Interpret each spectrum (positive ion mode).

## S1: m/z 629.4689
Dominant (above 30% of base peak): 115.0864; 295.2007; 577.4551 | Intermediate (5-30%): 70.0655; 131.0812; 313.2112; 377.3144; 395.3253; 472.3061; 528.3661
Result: Tentative composition C34H65N2O8+. Likely class: Carboxylic acids and derivatives. Observed at 22.7 min.
Annotated peaks: 70.0655 C4H8N+ | 115.0864 C5H11N2O+ | 131.0812 C5H11N2O2+ | 295.2007 C16H27N2O3+ | 313.2112 C16H29N2O4+ | 377.3144 C23H41N2O2+ | 395.3253 C23H43N2O3+ | 528.3661 C29H52O8+•

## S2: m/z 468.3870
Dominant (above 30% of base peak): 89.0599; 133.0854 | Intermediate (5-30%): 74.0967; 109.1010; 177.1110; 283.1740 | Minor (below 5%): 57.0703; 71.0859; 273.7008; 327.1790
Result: Ion C24H54NO7+, likely [M+NH4]+ of C24H50O7; structure open. Likely class: Organooxygen compounds. Observed at 22.3 min.
Annotated peaks: 57.0703 C4H9+ | 109.1010 C8H13+ | 283.1740 C12H27O7+
Candidates for C24H50O7 [M+NH4]+, with the chance of each: Hexaethylene glycol monododecyl ether, CCCCCCCCCCCCOCCOCCOCCOCCOCCOCCO: 0.15 | CCCCCCCCCCC(C)OCCOCCOCCOCCOCCOCCO (in silico): 0.05 | CCCCCCCC(CCCC)OCCOCCOCCOCCOCCOCCO: 0.04 | not listed: 0.76

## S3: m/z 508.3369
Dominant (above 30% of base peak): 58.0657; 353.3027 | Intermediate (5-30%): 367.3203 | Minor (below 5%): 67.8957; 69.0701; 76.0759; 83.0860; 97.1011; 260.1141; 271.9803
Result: Ion C25H51NO7P+, likely [M+H]+ of C25H50NO7P; structure open. Likely class: Glycerophospholipids. Another ion of the same compound would help confirm this. Observed at 22.1 min.
Annotated peaks: 58.0657 C3H8N+ | 69.0701 C5H9+ | 83.0860 C6H11+ | 367.3203 C23H43O3+

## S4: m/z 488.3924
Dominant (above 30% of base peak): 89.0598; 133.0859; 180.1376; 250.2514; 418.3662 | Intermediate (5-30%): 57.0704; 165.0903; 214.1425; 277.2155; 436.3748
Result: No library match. No confident formula. By mass alone: 133.0859 C6H13O3+, 89.0598 C4H9O2+. Possible markers: 133.0859 (polyethylene glycol unit), 89.0598 (polyethylene glycol unit). Observed at 22.3 min.

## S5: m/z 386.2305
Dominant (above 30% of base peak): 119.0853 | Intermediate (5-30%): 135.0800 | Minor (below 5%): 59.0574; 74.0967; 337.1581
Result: Tentative composition C23H32NO4+. Observed at 21.8 min.
Annotated peaks: 119.0853 C9H11+ | 135.0800 C9H11O+

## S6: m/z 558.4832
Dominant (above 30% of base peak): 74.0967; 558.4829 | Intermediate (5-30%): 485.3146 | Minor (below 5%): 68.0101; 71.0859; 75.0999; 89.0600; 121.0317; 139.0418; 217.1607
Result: Tentatively the lipid Cer 34:2;O2 (C34H65NO3, [M+Na]+). Another ion of the same compound would help confirm this. Observed at 22.0 min.
Annotated peaks: 68.0101 CH3NNaO+ | 71.0859 C5H11+ | 74.0967 C4H12N+ | 558.4829 C34H65NNaO3+ precursor

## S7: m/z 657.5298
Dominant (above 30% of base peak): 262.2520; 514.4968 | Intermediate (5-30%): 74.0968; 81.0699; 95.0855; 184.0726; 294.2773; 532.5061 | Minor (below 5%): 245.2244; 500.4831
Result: Tentative composition C37H74N2O5P+. Observed at 22.1 min.
Annotated peaks: 74.0968 C4H12N+ | 81.0699 C6H9+ | 95.0855 C7H11+ | 184.0726 C5H15NO4P+ | 262.2520 C18H32N+ | 514.4968 C35H64NO+ | 532.5061 C35H66NO2+
Candidates for C37H73N2O5P [M+H]+, with the chance of each: CCCCCCCCCC=CCCC=CC(O)C(COP(=O)(O)CCN)NC(=O)CCCCCCCCCCCCCCCC (in silico): 0.16 | not listed: 0.84

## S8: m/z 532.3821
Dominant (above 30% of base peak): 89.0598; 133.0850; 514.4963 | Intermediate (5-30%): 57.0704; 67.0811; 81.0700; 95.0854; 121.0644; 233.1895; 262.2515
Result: The ion is C28H54NO8+. Likely class: Benzene and substituted derivatives. Observed at 21.9 min.
Annotated peaks: 57.0704 C4H9+ | 81.0700 C6H9+ | 95.0854 C7H11+ | 121.0644 C8H9O+ | 233.1895 C16H25O+ | 262.2515 C18H32N+

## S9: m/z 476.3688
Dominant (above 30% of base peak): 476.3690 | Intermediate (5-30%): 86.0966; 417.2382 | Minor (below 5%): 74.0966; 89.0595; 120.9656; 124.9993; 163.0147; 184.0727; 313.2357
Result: Tentatively the lipid Cer 27:2;O3 (C27H51NO4, [M+Na]+). Another ion of the same compound would help confirm this. Observed at 22.3 min.
Annotated peaks: 74.0966 C4H12N+ | 86.0966 C5H12N+ | 313.2357 C18H33O4+ | 476.3690 C27H51NNaO4+ precursor

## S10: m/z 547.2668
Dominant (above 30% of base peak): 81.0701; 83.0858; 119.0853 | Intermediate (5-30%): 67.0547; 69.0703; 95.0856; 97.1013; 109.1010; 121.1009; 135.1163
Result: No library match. Formula candidates: C33H39O7+ (81% of fragment height). By mass alone: 135.1163 C10H15+, 121.1009 C9H13+, 119.0853 C9H11+, 109.1010 C8H13+, 97.1013 C7H13+, 95.0856 C7H11+, 83.0858 C6H11+, 81.0701 C6H9+. Observed at 22.7 min.

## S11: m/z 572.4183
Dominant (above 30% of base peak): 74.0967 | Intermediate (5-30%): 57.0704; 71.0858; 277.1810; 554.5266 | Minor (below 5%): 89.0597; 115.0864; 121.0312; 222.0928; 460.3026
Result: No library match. No confident formula. By mass alone: 74.0967 C4H12N+, 71.0858 C5H11+. Observed at 22.0 min.

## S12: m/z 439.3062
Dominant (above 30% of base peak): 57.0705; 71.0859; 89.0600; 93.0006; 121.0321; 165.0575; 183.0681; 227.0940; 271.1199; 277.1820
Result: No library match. No confident formula. By mass alone: 89.0600 C4H9O2+, 71.0859 C5H11+. Possible markers: 89.0600 (polyethylene glycol unit). Observed at 22.6 min.

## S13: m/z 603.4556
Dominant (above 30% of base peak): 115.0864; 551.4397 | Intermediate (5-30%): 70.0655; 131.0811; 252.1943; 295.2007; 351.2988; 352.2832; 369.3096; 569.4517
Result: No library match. Formula candidates: C32H63N2O8+ (93% of fragment height). By mass alone: 131.0811 C5H11N2O2+, 115.0864 C5H11N2O+, 70.0655 C4H8N+. Possible markers: 70.0655 (proline immonium). Observed at 22.6 min.

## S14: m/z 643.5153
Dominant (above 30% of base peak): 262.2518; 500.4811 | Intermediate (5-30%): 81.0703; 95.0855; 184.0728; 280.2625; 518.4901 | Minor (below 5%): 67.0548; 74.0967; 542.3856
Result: Tentatively CCCCCCCCCC=CCCC=CC(O)C(COP(=O)(O)CCN)NC(=O)CCCCCCCCCCCCCCC or a related isomer (C36H71N2O5P, [M+H]+). Likely class: Sphingolipids. Observed at 22.3 min.
Annotated peaks: 81.0703 C6H9+ | 95.0855 C7H11+ | 184.0728 C5H15NO4P+ | 262.2518 C18H32N+ | 280.2625 C18H34NO+ | 500.4811 C34H62NO+
Candidates for C36H71N2O5P [M+H]+, with the chance of each: CCCCCCCCCC=CCCC=CC(O)C(COP(=O)(O)CCN)NC(=O)CCCCCCCCCCCCCCC: 0.30 | not listed: 0.70

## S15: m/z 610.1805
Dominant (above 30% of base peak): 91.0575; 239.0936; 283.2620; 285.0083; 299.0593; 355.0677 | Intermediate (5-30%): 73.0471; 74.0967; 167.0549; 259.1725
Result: Reads as siloxane background ion. Observed at 22.1 min.

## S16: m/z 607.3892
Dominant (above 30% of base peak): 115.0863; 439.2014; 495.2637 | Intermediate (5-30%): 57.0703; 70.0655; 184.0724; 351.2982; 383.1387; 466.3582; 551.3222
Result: Tentative composition C31H56N2NaO8+. Another ion of the same compound would help confirm this. Observed at 22.6 min.

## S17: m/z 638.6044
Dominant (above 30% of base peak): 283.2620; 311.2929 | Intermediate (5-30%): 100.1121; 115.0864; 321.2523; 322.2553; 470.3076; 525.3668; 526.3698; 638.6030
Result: Tentative composition C40H80NO4+. Observed at 22.7 min.
Annotated peaks: 100.1121 C6H14N+ | 283.2620 C18H35O2+ | 311.2929 C20H39O2+ | 638.6030 C40H80NO4+ precursor

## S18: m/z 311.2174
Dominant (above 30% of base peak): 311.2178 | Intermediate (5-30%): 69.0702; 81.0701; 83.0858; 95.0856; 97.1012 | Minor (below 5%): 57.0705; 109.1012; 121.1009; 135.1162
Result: Ion C16H32NaO4+, likely [M+Na]+ of C16H32O4; structure open. Likely class: Fatty Acyls. Another ion of the same compound would help confirm this. Observed at 22.5 min.
Annotated peaks: 57.0705 C4H9+ | 69.0702 C5H9+ | 81.0701 C6H9+ | 83.0858 C6H11+ | 95.0856 C7H11+ | 97.1012 C7H13+ | 109.1012 C8H13+ | 121.1009 C9H13+ | 135.1162 C10H15+ | 311.2178 C16H32NaO4+ precursor

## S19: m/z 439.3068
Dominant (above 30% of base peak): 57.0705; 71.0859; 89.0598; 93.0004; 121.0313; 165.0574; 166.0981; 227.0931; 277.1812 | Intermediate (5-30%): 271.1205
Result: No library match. No confident formula. By mass alone: 89.0598 C4H9O2+, 71.0859 C5H11+. Possible markers: 89.0598 (polyethylene glycol unit). Observed at 22.2 min.

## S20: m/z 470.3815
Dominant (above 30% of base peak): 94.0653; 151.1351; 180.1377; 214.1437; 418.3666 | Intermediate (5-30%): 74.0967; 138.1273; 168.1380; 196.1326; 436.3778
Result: Tentative composition C27H52NO5+. Observed at 22.5 min.
Annotated peaks: 74.0967 C4H12N+ | 94.0653 C6H8N+ | 138.1273 C9H16N+ | 168.1380 C10H18NO+ | 180.1377 C11H18NO+ | 196.1326 C11H18NO2+ | 214.1437 C11H20NO3+

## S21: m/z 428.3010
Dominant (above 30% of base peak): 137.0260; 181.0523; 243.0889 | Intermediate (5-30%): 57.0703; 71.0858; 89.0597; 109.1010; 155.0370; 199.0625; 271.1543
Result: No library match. Formula candidates: C22H43N3O3P+ (84% of fragment height). By mass alone: 109.1010 C8H13+, 89.0597 C4H9O2+, 71.0858 C5H11+, 57.0703 C4H9+. Possible markers: 89.0597 (polyethylene glycol unit). Observed at 22.4 min.

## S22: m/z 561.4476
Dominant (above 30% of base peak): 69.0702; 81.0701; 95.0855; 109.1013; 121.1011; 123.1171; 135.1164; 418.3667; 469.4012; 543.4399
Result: Ion C35H61O5+, likely [M+H]+ of C35H60O5; structure open. Likely class: Glycerolipids. Observed at 22.3 min.
Annotated peaks: 69.0702 C5H9+ | 81.0701 C6H9+ | 95.0855 C7H11+ | 109.1013 C8H13+ | 121.1011 C9H13+ | 123.1171 C9H15+ | 135.1164 C10H15+ | 543.4399 C35H59O4+

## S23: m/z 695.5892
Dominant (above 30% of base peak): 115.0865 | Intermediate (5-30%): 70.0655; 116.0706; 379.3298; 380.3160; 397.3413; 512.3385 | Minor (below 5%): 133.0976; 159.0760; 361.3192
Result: Tentative composition C41H79N2O6+. Observed at 22.5 min.
Annotated peaks: 70.0655 C4H8N+ | 115.0865 C5H11N2O+ | 116.0706 C5H10NO2+ | 159.0760 C6H11N2O3+ | 380.3160 C23H42NO3+ | 397.3413 C23H45N2O3+

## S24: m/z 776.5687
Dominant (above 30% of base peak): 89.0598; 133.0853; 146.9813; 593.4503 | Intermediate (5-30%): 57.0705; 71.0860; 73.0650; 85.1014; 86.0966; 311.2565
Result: Tentative composition C38H82NO14+. Observed at 21.9 min.
Annotated peaks: 57.0705 C4H9+ | 71.0860 C5H11+ | 73.0650 C4H9O+ | 85.1014 C6H13+ | 89.0598 C4H9O2+ | 133.0853 C6H13O3+ | 311.2565 C19H35O3+

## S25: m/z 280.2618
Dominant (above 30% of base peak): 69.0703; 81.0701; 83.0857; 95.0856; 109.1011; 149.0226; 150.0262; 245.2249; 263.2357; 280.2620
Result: Tentatively the lipid FA 18:2 amide (C18H33NO, [M+H]+). Observed at 23.0 min.
Annotated peaks: 69.0703 C5H9+ | 81.0701 C6H9+ | 83.0857 C6H11+ | 95.0856 C7H11+ | 109.1011 C8H13+ | 263.2357 C18H31O+ | 280.2620 C18H34NO+ precursor

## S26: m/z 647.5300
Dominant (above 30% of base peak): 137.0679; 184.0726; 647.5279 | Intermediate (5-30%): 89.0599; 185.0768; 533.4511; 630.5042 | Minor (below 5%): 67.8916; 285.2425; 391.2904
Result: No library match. Formula candidates: C37H72N2NaO5+ (52% of fragment height). By mass alone: 89.0599 C4H9O2+. Observed at 22.2 min.

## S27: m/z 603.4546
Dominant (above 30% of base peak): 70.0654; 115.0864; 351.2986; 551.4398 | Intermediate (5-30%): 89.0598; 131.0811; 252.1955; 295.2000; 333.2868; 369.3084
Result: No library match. No confident formula. By mass alone: 131.0811 C5H11N2O2+, 115.0864 C5H11N2O+, 89.0598 C4H9O2+, 70.0654 C4H8N+. Possible markers: 70.0654 (proline immonium). Observed at 21.8 min.

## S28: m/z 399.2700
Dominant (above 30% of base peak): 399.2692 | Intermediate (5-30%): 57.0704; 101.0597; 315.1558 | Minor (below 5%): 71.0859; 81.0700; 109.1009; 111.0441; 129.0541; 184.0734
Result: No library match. No confident formula. By mass alone: 129.0541 C6H9O3+, 111.0441 C6H7O2+, 109.1009 C8H13+, 101.0597 C5H9O2+, 81.0700 C6H9+, 71.0859 C5H11+. Observed at 22.8 min.

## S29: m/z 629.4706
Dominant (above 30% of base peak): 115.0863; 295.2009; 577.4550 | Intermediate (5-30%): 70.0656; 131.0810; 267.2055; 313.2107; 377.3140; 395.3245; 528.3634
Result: Tentative composition C34H65N2O8+. Likely class: Carboxylic acids and derivatives. Observed at 22.0 min.
Annotated peaks: 70.0656 C4H8N+ | 115.0863 C5H11N2O+ | 131.0810 C5H11N2O2+ | 267.2055 C15H27N2O2+ | 295.2009 C16H27N2O3+ | 313.2107 C16H29N2O4+ | 528.3634 C29H52O8+•

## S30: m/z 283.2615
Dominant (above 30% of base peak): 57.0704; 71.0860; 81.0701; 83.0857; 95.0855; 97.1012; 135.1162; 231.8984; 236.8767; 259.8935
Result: The ion is C18H35O2+. Possibly formed in the source. Observed at 22.0 min.
Annotated peaks: 57.0704 C4H9+ | 71.0860 C5H11+ | 81.0701 C6H9+ | 83.0857 C6H11+ | 95.0855 C7H11+ | 97.1012 C7H13+ | 135.1162 C10H15+

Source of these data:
Organism or sample type: Polaribacter porphyrae
Mass spectrometer: Q Exactive Plus
Preparation in this study: Bacterial metabolite extracts analysed on a Q Exactive Plus LC-MS/MS.
Material: bacterial metabolite extract
Setting: Wadden Sea isolate
Study: microbeMASST submission MPI Bremen
